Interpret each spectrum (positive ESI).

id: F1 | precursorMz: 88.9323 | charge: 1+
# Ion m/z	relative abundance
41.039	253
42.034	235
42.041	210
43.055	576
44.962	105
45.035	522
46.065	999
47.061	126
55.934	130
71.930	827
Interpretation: Likely iron adduct ion: FeHO2+.

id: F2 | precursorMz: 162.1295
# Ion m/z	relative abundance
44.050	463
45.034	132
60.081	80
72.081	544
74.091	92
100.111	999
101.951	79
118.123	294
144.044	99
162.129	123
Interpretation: Low-mass fragments fit 100.111 C6H14N+, 72.081 C4H10N+, 60.081 C3H10N+, 44.050 C2H6N+.

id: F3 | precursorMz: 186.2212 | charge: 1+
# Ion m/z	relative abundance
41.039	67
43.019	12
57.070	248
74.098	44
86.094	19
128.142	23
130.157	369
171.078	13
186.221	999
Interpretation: Tentative composition C12H28N+. This spectrum alone may not be enough to confirm it.

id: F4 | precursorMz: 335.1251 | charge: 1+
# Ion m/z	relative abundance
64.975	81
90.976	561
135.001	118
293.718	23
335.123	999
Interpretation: Tentative composition C19H20NaO4+.

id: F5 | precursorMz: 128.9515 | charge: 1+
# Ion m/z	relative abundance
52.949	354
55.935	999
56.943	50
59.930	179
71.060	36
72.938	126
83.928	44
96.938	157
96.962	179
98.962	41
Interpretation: Likely inorganic or metal-containing ion.

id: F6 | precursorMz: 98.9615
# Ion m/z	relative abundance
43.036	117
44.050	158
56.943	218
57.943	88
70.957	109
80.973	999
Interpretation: Likely inorganic or metal-containing ion.

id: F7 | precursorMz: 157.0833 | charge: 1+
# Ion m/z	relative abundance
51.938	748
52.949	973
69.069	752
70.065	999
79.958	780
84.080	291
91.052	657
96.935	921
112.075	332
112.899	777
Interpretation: Low-mass fragments fit 69.069 C5H9+.

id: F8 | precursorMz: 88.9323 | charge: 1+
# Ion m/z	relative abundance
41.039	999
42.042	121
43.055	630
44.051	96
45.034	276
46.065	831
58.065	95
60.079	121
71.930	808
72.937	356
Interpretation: Likely iron adduct ion: FeHO2+.

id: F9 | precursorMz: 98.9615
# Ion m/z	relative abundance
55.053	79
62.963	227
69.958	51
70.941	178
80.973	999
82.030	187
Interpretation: Likely inorganic or metal-containing ion.

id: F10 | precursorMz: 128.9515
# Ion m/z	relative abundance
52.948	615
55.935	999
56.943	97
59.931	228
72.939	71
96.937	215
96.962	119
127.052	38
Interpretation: Likely inorganic or metal-containing ion.

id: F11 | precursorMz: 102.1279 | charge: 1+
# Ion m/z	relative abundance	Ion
41.039	78	C3H5+
44.050	255	C2H6N+
46.029	94
46.065	984	C2H8N+
57.069	64	C4H9+
58.065	999	C3H8N+
67.935	35
72.081	322	C4H10N+
74.097	504	C4H12N+
102.128	541	precursor
Interpretation: [M+H]+ of C6H15N, probably Triethylamine, CCN(CC)CC. Class: Organonitrogen compounds.
Chance of each structure for C6H15N [M+H]+: 80% Triethylamine, CCN(CC)CC; 20% none of these

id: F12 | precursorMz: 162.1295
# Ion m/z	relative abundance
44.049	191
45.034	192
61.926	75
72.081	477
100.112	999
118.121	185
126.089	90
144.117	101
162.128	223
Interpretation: Mass differences fit H2O to 144.117. Low-mass fragments fit 100.112 C6H14N+, 72.081 C4H10N+, 44.049 C2H6N+.

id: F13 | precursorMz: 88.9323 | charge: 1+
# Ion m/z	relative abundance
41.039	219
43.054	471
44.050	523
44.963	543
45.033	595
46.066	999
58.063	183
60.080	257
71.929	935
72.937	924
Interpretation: Likely iron adduct ion: FeHO2+.

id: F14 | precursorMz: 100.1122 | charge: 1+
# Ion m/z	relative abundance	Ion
41.039	95	C3H5+
44.050	999	C2H6N+
55.054	319	C4H7+
55.935	47
58.029	288
71.930	77
72.081	329	C4H10N+
72.937	105
83.086	62	C6H11+
100.112	210	precursor
Interpretation: [M+H-H2O]+ of C6H15NO; best candidate, uncertain: N,N-Diethylethanolamine, CCN(CC)CCO. Another ion of the same compound would help confirm this.

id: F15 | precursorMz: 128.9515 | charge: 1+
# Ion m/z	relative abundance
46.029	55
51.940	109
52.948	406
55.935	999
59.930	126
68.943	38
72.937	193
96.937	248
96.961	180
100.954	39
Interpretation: Likely inorganic or metal-containing ion.

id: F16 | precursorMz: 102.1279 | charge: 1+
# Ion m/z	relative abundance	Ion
44.050	116	C2H6N+
45.035	41
46.029	33
46.065	611	C2H8N+
57.070	156	C4H9+
58.066	999	C3H8N+
72.081	232	C4H10N+
74.097	626	C4H12N+
102.128	583	precursor
Interpretation: [M+H]+ of C6H15N, probably Triethylamine, CCN(CC)CC. Class: Organonitrogen compounds.
Chance of each structure for C6H15N [M+H]+: 80% Triethylamine, CCN(CC)CC; 20% none of these

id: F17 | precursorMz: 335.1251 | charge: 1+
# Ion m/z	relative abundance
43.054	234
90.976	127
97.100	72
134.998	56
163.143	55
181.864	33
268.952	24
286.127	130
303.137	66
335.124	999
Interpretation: Low-mass fragments fit 97.100 C7H13+, 43.054 C3H7+.

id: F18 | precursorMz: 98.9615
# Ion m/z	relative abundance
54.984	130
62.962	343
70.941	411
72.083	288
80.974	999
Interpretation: Likely inorganic or metal-containing ion.

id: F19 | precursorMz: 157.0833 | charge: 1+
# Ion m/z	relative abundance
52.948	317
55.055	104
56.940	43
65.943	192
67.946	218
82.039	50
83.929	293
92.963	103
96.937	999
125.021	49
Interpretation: Likely inorganic or metal-containing ion.

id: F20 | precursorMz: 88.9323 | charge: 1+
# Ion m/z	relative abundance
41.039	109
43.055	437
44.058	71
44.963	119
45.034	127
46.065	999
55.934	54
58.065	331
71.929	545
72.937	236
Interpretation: Likely iron adduct ion: FeHO2+.

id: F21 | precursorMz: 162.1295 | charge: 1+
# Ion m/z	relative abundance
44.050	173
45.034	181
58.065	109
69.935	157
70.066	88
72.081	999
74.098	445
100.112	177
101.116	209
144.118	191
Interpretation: Mass differences fit H2O to 144.118. Low-mass fragments fit 100.112 C6H14N+, 70.066 C4H8N+, 58.065 C3H8N+, 44.050 C2H6N+.

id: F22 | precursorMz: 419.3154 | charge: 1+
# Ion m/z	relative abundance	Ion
43.055	83	C3H7+
57.070	393	C4H9+
69.069	93	C5H9+
71.085	999	C5H11+
85.102	165	C6H13+
134.090	80
149.022	855
167.030	67
282.910	69
330.199	62
Interpretation: Tentative composition C26H43O4+. This spectrum alone may not be enough to confirm it.

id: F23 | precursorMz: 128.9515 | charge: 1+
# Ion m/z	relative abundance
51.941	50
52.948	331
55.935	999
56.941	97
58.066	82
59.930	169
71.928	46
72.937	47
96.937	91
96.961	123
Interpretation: Likely inorganic or metal-containing ion.

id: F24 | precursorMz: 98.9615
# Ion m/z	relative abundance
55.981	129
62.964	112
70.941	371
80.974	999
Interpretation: Likely inorganic or metal-containing ion. A better scan would help confirm this.

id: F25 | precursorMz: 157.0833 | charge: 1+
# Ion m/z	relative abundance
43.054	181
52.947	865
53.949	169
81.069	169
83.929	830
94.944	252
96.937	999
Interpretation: Likely inorganic or metal-containing ion.

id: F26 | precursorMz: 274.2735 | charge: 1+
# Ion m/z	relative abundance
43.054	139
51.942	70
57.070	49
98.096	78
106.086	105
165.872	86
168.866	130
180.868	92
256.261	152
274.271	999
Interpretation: Low-mass fragments fit 106.086 C4H12NO2+, 57.070 C4H9+, 43.054 C3H7+.

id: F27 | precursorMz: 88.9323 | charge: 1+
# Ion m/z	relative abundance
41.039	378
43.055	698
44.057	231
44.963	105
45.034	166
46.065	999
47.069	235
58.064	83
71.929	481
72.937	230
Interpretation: Likely iron adduct ion: FeHO2+.

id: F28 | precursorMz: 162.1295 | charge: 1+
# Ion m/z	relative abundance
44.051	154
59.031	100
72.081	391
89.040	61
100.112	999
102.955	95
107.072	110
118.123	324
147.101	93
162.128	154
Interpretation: Low-mass fragments fit 100.112 C6H14N+.

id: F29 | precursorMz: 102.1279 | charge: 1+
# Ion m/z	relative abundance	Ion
41.039	175	C3H5+
44.050	121	C2H6N+
46.029	62
46.065	541	C2H8N+
58.065	999	C3H8N+
72.081	227	C4H10N+
72.937	30
73.936	30
74.097	659	C4H12N+
102.127	526	precursor
Interpretation: [M+H]+ of C6H15N, probably Triethylamine, CCN(CC)CC. Class: Organonitrogen compounds.
Chance of each structure for C6H15N [M+H]+: 80% Triethylamine, CCN(CC)CC; 20% none of these

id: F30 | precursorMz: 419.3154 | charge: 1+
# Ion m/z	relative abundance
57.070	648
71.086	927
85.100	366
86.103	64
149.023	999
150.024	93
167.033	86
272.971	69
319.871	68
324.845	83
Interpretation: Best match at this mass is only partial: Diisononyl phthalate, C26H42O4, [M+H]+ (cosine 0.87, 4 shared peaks). Ranked ion formulas (unconfirmed): C26H43O4+ (59% of fragment height). Top candidate: [M+H]+ of C26H42O4. Under C26H43O4+: fragments: 167.033 C8H7O4+, 149.023 C8H5O3+, 85.100 C6H13+, 71.086 C5H11+, 57.070 C4H9+.

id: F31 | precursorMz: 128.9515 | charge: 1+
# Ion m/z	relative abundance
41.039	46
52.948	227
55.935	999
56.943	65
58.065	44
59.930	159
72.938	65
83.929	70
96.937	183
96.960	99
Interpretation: Likely inorganic or metal-containing ion.

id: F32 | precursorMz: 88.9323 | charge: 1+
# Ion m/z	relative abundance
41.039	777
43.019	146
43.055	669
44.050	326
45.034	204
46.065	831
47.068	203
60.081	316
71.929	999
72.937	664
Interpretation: Likely iron adduct ion: FeHO2+.

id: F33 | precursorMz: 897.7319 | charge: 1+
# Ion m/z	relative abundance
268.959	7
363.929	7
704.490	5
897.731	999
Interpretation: Composition C55H102KO6+; not identified further. Another ion of the same compound would help confirm this.

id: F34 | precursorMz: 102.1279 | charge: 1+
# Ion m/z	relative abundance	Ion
41.039	61	C3H5+
44.050	151	C2H6N+
46.030	36
46.066	576	C2H8N+
57.070	36
58.065	999	C3H8N+
70.064	46
72.081	59	C4H10N+
74.096	315	C4H12N+
102.128	559	precursor
Interpretation: [M+H]+ of C6H15N, probably Triethylamine, CCN(CC)CC.
Chance of each structure for C6H15N [M+H]+: 80% Triethylamine, CCN(CC)CC; 20% none of these

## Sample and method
Source: Homo sapiens
Instrument: 6545 Q-TOF LC/MS
Study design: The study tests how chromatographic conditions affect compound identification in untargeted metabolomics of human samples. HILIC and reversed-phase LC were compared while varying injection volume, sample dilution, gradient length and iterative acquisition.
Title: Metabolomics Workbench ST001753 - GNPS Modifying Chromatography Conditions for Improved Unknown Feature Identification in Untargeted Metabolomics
